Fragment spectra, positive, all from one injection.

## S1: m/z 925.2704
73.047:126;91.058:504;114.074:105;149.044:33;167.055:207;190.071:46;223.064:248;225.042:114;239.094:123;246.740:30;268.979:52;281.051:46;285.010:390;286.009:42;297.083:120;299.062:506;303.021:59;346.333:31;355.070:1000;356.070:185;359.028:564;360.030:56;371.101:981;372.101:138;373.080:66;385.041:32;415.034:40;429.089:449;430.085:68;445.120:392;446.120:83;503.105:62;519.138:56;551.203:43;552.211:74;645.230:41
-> Reads as siloxane background ion. (p = 0.95). Observed at 20.1 min.

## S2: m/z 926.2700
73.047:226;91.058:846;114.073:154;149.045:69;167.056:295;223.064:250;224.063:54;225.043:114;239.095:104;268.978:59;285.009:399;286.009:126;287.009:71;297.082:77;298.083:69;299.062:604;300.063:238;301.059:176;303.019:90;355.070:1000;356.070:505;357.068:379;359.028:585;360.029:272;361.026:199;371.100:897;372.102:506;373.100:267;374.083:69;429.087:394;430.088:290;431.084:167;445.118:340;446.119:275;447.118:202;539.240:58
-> Reads as siloxane background ion. (p = 0.95). Observed at 20.1 min.

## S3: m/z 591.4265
59.061:68;69.070:28;81.070:63 <C6H9+>;95.086:56 <C7H11+>;109.102:40;121.101:36;159.116:22;261.225:20;277.217:22;315.194:30;411.362:1000 <C29H47O+>;429.374:89 <C29H49O2+>;531.240:27;563.260:27
-> Tentatively CCC(CCC(C)C1CCC2C3C(=O)C=C4CC(OC5OC(CO)C(O)C(O)C5O)CCC4(C)C3CCC12C)C(C)C or a related isomer (C35H58O7, [M+H]+). Likely class: Steroids and steroid derivatives. (p = 0.63). Observed at 20.2 min.
Chance of each structure for C35H58O7 [M+H]+: CCC(CCC(C)C1CCC2C3C(=O)C=C4CC(OC5OC(CO)C(O)C(O)C5O)CCC4(C)C3CCC12C)C(C)C (0.63); something else (0.37)

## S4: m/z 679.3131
68.014:28;473.200:26;487.213:87;527.205:20;573.250:1000 <C35H33N4O4+>;601.244:161 <C36H33N4O5+ (C3H10O2 lost)>;633.270:961 <C37H37N4O6+ (C2H6O lost)>;679.312:431 <C39H43N4O7+ (precursor)>
-> Best ion formula, uncertain: C39H43N4O7+. Likely class: Tetrapyrroles and derivatives. (p = 0.70). Observed at 20.3 min.

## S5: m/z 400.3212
57.071:59 <C4H9+>;69.070:59 <C5H9+>;71.086:44 <C5H11+>;73.029:38 <C3H5O2+>;81.070:40 <C6H9+>;83.086:55 <C6H11+>;85.102:39 <C6H13+>;94.065:182 <C6H8N+>;95.086:56 <C7H11+>;97.102:35 <C7H13+>;107.086:58 <C8H11+>;109.102:60 <C8H13+>;111.044:522 <C6H7O2+>;121.101:63 <C9H13+>;123.117:38 <C9H15+>;125.060:24 <C7H9O2+>;135.117:54 <C10H15+>;137.132:30 <C10H17+>;149.133:36 <C11H17+>;153.091:33 <C9H13O2+>;163.148:30 <C12H19+>;167.107:137 <C10H15O2+>;177.127:34 <C12H17O+>;177.164:26 <C13H21+>;181.122:89 <C11H17O2+>;191.178:25;195.139:89 <C12H19O2+>;205.159:28 <C14H21O+>;209.154:97 <C13H21O2+>;219.174:35 <C15H23O+>;223.169:92 <C14H23O2+>;233.190:28 <C16H25O+>;237.185:126 <C15H25O2+>;251.200:93 <C16H27O2+>;307.262:121;400.321:1000 <C26H42NO2+ (precursor)>
-> Best ion formula, uncertain: C26H42NO2+. (p = 0.59). Observed at 20.6 min.

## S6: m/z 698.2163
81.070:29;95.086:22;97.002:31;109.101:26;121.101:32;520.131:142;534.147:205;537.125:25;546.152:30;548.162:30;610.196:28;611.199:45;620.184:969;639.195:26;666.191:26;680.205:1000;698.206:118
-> Losses from the precursor: H2O to 680.205. Formula candidates: C27H40NO20+ 0.26; C31H37N3NaO14+ 0.14. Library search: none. Observed at 21.0 min.

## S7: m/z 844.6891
60.045:261 <C2H6NO+>;67.055:25;81.070:49 <C6H9+>;83.086:21;90.055:25;93.070:36;95.086:53 <C7H11+>;97.101:28;107.086:32;109.101:41 <C8H13+>;119.086:34;121.101:41 <C9H13+>;133.101:36;135.117:30;147.117:47 <C11H15+>;161.133:26;245.226:47 <C18H29+>;250.254:26;262.253:227 <C18H32N+>;263.236:51 <C18H31O+>;280.264:266 <C18H34NO+>;298.273:138 <C18H36NO2+>;384.383:37;487.031:20;646.613:105 <C42H80NO3+>;664.623:404 <C42H82NO4+>;682.634:1000 <C42H84NO5+>
-> Tentatively the lipid HexCer 42:1;O4 (C48H93NO10, [M+H]+). (p = 0.52). Observed at 21.0 min.

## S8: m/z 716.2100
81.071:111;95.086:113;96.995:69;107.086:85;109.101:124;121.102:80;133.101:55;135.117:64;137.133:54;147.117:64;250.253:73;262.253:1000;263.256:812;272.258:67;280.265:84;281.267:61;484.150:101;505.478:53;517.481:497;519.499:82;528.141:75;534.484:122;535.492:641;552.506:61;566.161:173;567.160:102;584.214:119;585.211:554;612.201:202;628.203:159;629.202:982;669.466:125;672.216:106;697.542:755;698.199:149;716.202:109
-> Losses from the precursor: H2O to 698.199. Fragments with one fitting formula: 147.117 C11H15+, 137.133 C10H17+, 135.117 C10H15+, 133.101 C10H13+, 121.102 C9H13+, 109.101 C8H13+, 107.086 C8H11+. Formula: undetermined. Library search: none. Observed at 21.1 min.

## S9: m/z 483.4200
67.055:54 <C5H7+>;69.071:148 <C5H9+>;81.070:380 <C6H9+>;83.086:76 <C6H11+>;93.070:113 <C7H9+>;95.086:409 <C7H11+>;97.101:70 <C7H13+>;107.086:219 <C8H11+>;109.101:319 <C8H13+>;113.096:62 <C7H13O+>;119.086:94 <C9H11+>;121.101:447 <C9H13+>;123.117:221 <C9H15+>;133.102:116 <C10H13+>;135.117:184 <C10H15+>;137.133:198 <C10H17+>;139.112:89 <C9H15O+>;147.117:123 <C11H15+>;149.133:230 <C11H17+>;151.112:55 <C10H15O+>;159.117:70 <C12H15+>;161.132:125 <C12H17+>;163.148:181 <C12H19+>;173.133:106 <C13H17+>;175.148:125 <C13H19+>;177.164:103 <C13H21+>;189.164:95 <C14H21+>;191.143:91 <C13H19O+>;191.180:84 <C14H23+>;201.163:71 <C15H21+>;203.180:87 <C15H23+>;205.195:70 <C15H25+>;209.154:310 <C13H21O2+>;343.301:53 <C24H39O+>;465.409:229 <C33H53O+ (H2O lost)>;483.420:1000 <C33H55O2+ (precursor)>
-> Ion C33H55O2+, likely [M+H]+ of C33H54O2; structure open. (p = 0.84). Observed at 21.1 min.

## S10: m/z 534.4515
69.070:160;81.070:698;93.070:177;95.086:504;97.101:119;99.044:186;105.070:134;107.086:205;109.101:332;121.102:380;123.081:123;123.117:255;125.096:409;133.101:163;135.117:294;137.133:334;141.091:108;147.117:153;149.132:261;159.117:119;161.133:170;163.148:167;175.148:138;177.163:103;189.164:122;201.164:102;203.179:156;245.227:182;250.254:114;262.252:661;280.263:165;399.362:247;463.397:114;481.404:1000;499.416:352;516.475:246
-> Formula candidates: C33H60NO4+ 0.90. Under C33H60NO4+: main product ions: 499.416 C33H55O3+, 481.404 C33H53O2+, 399.362 C28H47O+, 280.263 C18H34NO+, 262.252 C18H32N+, 245.227 C18H29+, 203.179 C15H23+, 201.164 C15H21+, 189.164 C14H21+, 177.163 C13H21+, 175.148 C13H19+, 163.148 C12H19+, 161.133 C12H17+, 159.117 C12H15+, 149.132 C11H17+, 147.117 C11H15+, 141.091 C8H13O2+, 137.133 C10H17+, 135.117 C10H15+, 133.101 C10H13+, 125.096 C8H13O+, 123.117 C9H15+, 123.081 C8H11O+, 121.102 C9H13+, 109.101 C8H13+, 107.086 C8H11+, 105.070 C8H9+, 99.044 C5H7O2+, 97.101 C7H13+, 95.086 C7H11+, 93.070 C7H9+, 81.070 C6H9+, 69.070 C5H9+. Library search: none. Observed at 21.4 min.

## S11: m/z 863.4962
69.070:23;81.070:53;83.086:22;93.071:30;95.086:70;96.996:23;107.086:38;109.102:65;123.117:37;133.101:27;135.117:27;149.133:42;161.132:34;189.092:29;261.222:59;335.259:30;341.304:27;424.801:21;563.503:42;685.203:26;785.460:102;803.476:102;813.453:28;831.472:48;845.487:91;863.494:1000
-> Losses from the precursor: H2O to 845.487, C2H4O2 to 803.476. Fragments with one fitting formula: 161.132 C12H17+, 149.133 C11H17+, 135.117 C10H15+, 133.101 C10H13+, 123.117 C9H15+, 109.102 C8H13+, 107.086 C8H11+, 83.086 C6H11+, 81.070 C6H9+. Formula: undetermined. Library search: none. Observed at 21.4 min.

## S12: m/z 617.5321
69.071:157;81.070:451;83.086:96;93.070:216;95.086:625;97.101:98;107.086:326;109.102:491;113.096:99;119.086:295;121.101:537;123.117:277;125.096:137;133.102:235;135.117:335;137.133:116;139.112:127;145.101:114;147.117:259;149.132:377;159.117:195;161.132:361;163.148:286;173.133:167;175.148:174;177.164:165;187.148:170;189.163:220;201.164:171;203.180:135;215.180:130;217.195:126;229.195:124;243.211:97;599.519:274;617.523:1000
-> Fragments with one fitting formula: 173.133 C13H17+, 163.148 C12H19+, 161.132 C12H17+, 159.117 C12H15+, 147.117 C11H15+, 145.101 C11H13+, 139.112 C9H15O+, 137.133 C10H17+, 135.117 C10H15+, 133.102 C10H13+, 125.096 C8H13O+, 123.117 C9H15+, 121.101 C9H13+, 119.086 C9H11+, 113.096 C7H13O+, 109.102 C8H13+, 107.086 C8H11+, 97.101 C7H13+, 95.086 C7H11+, 93.070 C7H9+, 83.086 C6H11+, 81.070 C6H9+. Formula: undetermined. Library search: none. Observed at 21.5 min.

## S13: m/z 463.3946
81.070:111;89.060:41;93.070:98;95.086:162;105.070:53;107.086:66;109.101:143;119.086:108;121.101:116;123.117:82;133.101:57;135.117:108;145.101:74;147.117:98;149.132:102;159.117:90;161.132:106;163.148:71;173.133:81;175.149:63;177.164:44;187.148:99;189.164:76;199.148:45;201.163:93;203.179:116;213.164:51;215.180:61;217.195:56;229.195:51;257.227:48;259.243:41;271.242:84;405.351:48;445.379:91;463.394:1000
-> Formula candidates: C33H51O+ 0.55. Under C33H51O+: fragment formulas: 405.351 C30H45+, 271.242 C20H31+, 259.243 C19H31+, 257.227 C19H29+, 229.195 C17H25+, 217.195 C16H25+, 215.180 C16H23+, 213.164 C16H21+, 203.179 C15H23+, 201.163 C15H21+, 199.148 C15H19+, 189.164 C14H21+, 187.148 C14H19+, 177.164 C13H21+, 175.149 C13H19+, 173.133 C13H17+, 163.148 C12H19+, 161.132 C12H17+, 159.117 C12H15+, 149.132 C11H17+, 147.117 C11H15+, 145.101 C11H13+, 135.117 C10H15+, 133.101 C10H13+, 123.117 C9H15+, 121.101 C9H13+, 119.086 C9H11+, 109.101 C8H13+, 107.086 C8H11+, 105.070 C8H9+, 95.086 C7H11+, 93.070 C7H9+, 81.070 C6H9+. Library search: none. Observed at 21.6 min.

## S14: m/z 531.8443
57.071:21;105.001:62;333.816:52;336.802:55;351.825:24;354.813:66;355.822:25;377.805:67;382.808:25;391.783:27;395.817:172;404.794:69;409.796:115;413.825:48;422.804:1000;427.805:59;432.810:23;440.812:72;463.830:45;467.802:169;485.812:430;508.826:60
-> Reads as inorganic or metal-containing ion. (p = 0.80). Observed at 22.1 min.

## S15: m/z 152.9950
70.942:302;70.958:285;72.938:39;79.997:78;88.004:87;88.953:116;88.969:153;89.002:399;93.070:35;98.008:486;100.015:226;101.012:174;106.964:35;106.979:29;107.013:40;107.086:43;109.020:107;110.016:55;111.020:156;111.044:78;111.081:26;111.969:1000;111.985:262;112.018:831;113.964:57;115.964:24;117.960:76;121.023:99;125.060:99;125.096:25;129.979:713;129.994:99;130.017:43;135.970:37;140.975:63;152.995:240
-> Formula: undetermined. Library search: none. Observed at 22.3 min.

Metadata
Species: Solanum
Mass spectrometer: Q Exactive Plus
Preparation in this study: Herbarium plant material extracted; LC-MS/MS on Q Exactive Plus in positive mode.
Material: herbarium plant specimen
Method: positive mode, Q Exactive Plus
Title: RFA Herbarium Solanum samples 2018
